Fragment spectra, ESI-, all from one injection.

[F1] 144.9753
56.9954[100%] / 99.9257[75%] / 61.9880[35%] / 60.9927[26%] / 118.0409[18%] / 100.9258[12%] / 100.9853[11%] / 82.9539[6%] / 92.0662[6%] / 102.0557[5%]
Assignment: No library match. Formula: undetermined. Losses from the precursor: CO2 to 100.9853. Elutes at 0.0 min. CE 77.

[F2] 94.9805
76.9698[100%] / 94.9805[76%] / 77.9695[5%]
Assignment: Reads as inorganic or metal-containing ion. This scan alone may not settle the call. Confidence 0.78. Elutes at 0.0 min. CE 77.

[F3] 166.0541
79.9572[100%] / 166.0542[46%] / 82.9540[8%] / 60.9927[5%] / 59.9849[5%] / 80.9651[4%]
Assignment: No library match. Tentative formulas, best first: C5H12NO3S-, score 0.88. Top candidate: [M-H]- of C5H13NO3S. Under C5H12NO3S-: assigned ions: 80.9651 HO3S-, 60.9927 CHO3-. Elutes at 0.1 min. CE 77.

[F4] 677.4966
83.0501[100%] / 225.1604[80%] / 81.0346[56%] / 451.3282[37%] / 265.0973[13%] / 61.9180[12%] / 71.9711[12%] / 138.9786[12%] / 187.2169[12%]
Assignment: Tentative composition C36H65N6O6-. Confidence 0.81. Elutes at 0.1 min. CE 77.
Peak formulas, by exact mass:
- 451.3282: C24H43N4O4-
- 265.0973: C16H13N2O2-
- 225.1604: C12H21N2O2-
- 187.2169: C11H27N2-
- 83.0501: C5H7O-
- 81.0346: C5H5O-

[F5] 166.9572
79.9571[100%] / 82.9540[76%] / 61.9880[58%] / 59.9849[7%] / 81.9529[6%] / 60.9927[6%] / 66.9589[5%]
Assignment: Reads as inorganic or metal-containing ion. Confidence 0.80. Elutes at 0.1 min. CE 77.

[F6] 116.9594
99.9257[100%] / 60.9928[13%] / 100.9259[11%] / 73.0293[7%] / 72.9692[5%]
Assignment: Reads as inorganic or metal-containing ion. Confidence 0.80. The spectrum may be mixed. Elutes at 0.2 min. CE 77.

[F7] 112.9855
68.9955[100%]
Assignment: Tentatively Trifluoroacetic acid, O=C(O)C(F)(F)F (C2HF3O2, [M-H]-). Likely class: Carboxylic acids and derivatives. Confidence 0.60. Elutes at 0.2 min. CE 77.
Possible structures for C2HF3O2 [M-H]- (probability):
- Trifluoroacetic acid, O=C(O)C(F)(F)F: 60%
- 2,2-difluoro-2-hydroxyacetyl fluoride, O=C(F)C(O)(F)F: 10%
- 3,3,4-trifluorodioxetane, FC1OOC1(F)F: 4%
- something else: 26%
Peak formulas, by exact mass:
- 68.9955: CF3- (CO2 lost)

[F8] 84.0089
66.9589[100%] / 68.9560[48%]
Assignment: Tentative composition C3H2NO2-. Elutes at 0.2 min. CE 77.

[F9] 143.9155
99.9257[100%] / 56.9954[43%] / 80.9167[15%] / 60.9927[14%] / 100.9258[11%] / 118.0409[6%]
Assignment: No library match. Formula: undetermined. Losses from the precursor: CO2 to 99.9257. Elutes at 0.2 min. CE 77.

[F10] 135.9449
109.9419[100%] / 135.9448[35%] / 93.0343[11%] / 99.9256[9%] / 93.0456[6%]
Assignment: Reads as inorganic or metal-containing ion. Confidence 0.80. Elutes at 0.2 min. CE 77.

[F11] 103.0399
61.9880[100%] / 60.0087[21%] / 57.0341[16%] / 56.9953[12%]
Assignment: The ion is C4H7O3-. Much of the strong signal is not assigned to this ion. Elutes at 0.3 min. CE 77.

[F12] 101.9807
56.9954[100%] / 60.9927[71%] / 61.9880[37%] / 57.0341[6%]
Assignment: Probably not a sample metabolite as such: salt cluster ion, HNO4Na-. Confidence 0.96. Elutes at 0.3 min. CE 77.

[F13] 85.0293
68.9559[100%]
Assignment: Ion C4H5O2-, likely [M-H]- of C4H6O2; structure open. The spectrum may be mixed. Elutes at 0.3 min. CE 77.

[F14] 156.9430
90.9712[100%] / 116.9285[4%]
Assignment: Reads as inorganic or metal-containing ion. Confidence 0.80. The spectrum may be mixed. Elutes at 0.3 min. CE 77.

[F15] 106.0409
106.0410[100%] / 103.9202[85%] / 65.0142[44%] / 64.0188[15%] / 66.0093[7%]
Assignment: Ion C5H4N3-, likely [M-H]- of C5H5N3; structure open. Elutes at 0.4 min. CE 77.

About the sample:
Species named by the depositors: Mus musculus
Mass spectrometer: Thermo Q Exactive Orbitrap
Preparation in this study: Stool homogenized in 50% acetonitrile, extracted with cold methanol containing labelled internal standards; 10 uL injected on HILIC (ZIC-pHILIC) LC-MS, Q Exactive Orbitrap, full scan with polarity switching, 85-1275 m/z; IDEOM processing.
Study design: Germ-free NOD mice were colonized with stool microbiota from human trial participants who did or did not respond to short-chain fatty acid biotherapy. Stool metabolomes of the pups were compared between mice receiving responder and non-responder microbiota.
This injection: material: Feces; chromatography: HILIC; Merck SeQuant ZIC-pHILIC (150 x 2.1mm,5um)
Data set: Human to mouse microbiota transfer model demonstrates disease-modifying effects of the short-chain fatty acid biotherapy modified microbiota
